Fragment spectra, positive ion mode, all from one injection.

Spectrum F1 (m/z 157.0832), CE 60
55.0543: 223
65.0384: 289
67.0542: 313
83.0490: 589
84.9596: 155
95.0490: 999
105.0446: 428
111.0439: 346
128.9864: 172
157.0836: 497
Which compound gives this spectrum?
By mass alone: 111.0439 C6H7O2+, 83.0490 C5H7O+. Observed at 198 s.

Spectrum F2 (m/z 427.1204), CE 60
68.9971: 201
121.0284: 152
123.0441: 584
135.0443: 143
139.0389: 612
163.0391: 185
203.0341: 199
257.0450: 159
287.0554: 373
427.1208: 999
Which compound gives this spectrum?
By mass alone: 139.0389 C7H7O3+, 123.0441 C7H7O2+. Formula candidates: C17H24NaO11+ 0.69; C23H23O6S+ 0.31. If right, neutral C17H24O11, [M+Na]+. Observed at 193 s.

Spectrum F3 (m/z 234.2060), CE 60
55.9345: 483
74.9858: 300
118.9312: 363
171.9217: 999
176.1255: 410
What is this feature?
Tentative composition C12H28NO3+. Some main peaks are unassigned, so the spectrum may be mixed. Observed at 196 s.

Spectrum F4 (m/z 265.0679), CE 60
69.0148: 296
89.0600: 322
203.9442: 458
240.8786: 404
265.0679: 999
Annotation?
Ion formula C11H14NaO6+; adduct and structure open. This ion alone may not settle the call. Observed at 204 s.

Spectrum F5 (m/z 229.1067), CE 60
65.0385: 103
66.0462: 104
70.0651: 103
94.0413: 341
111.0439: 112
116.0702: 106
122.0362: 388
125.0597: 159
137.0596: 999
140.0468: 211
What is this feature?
By mass alone: 137.0596 C8H9O2+, 125.0597 C7H9O2+, 111.0439 C6H7O2+, 70.0651 C4H8N+, 65.0385 C5H5+. Observed at 203 s.

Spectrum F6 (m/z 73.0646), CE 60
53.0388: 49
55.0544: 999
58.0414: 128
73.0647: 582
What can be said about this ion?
Mass differences fit H2O to 55.0544. C4H9O+; most likely C4H8O as [M+H]+. No structure assigned. Likely class: Organooxygen compounds. Observed at 195 s.
Ranked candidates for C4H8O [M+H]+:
- Butanone, CCC(C)=O (0.30)
- 2-methylpropanal, CC(C)C=O (0.11)
- other (0.59)

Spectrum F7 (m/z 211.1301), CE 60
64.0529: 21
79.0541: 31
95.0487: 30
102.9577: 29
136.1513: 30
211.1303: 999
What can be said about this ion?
Ion formula C10H20NaO3+; adduct and structure open. This ion alone may not settle the call. Observed at 196 s.

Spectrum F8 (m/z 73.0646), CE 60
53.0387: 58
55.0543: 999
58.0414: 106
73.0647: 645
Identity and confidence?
Mass differences fit H2O to 55.0543. C4H9O+; most likely C4H8O as [M+H]+. No structure assigned. Observed at 204 s.
Ranked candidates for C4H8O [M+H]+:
- Butanone, CCC(C)=O (0.30)
- 2-methylpropanal, CC(C)C=O (0.11)
- other (0.59)

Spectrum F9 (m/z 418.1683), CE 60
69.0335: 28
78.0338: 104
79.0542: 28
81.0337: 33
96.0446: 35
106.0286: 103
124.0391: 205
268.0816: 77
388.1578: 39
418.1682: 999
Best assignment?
Mass differences fit CH2O to 388.1578. C18H28NO10+; most likely C18H27NO10 as [M+H]+. No structure assigned. Observed at 197 s.
Ranked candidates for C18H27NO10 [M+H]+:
- O=C(OCC1OC(OCCOCCOCCO)C(O)C(O)C1O)c1cccnc1 (in silico) (0.18)
- other (0.82)

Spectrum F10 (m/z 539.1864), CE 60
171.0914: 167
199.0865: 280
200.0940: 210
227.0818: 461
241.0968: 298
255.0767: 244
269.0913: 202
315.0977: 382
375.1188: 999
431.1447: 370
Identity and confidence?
Tentative composition C24H31N2O12+. Observed at 197 s.

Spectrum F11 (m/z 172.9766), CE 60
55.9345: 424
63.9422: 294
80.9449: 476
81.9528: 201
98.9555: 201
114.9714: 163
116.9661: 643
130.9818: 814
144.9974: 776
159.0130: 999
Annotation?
Reads as inorganic or metal-containing ion. The spectrum may be mixed. Observed at 204 s.

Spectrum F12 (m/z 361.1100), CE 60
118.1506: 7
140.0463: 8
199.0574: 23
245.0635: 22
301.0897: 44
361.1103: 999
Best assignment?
Mass differences fit C2H4O2 to 301.0897, C6H10O5 to 199.0574. Tentative composition C13H22NaO10+. Observed at 199 s.
Ranked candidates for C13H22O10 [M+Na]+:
- CC(=O)OCC(COC1OC(CO)C(O)C(O)C1O)OC(C)=O (0.11)
- COC(=O)C1(OC)CC(O)C(O)C(C(OC(C)=O)C(O)CO)O1 (in silico) (0.06)
- other (0.83)

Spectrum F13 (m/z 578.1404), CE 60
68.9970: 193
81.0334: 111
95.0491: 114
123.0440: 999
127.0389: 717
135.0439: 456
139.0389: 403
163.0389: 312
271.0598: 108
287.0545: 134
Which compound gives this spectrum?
By mass alone: 139.0389 C7H7O3+, 127.0389 C6H7O3+, 123.0440 C7H7O2+, 95.0491 C6H7O+, 81.0334 C5H5O+. Observed at 199 s.

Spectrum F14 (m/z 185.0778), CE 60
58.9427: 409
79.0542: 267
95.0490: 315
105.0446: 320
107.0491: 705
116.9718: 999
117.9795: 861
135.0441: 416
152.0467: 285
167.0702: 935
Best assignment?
By mass alone: 105.0446 C6H5N2+. Observed at 200 s.

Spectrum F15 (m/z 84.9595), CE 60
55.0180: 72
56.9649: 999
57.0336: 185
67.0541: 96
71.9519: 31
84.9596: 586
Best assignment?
Reads as inorganic or metal-containing ion. Observed at 199 s.

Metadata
Organism: Quercus ilex
MS platform: Thermo Q Exactive Orbitrap
Method: positive mode
Treatment: control (watered, not inoculated)
Time: day 12
Material: leaf
This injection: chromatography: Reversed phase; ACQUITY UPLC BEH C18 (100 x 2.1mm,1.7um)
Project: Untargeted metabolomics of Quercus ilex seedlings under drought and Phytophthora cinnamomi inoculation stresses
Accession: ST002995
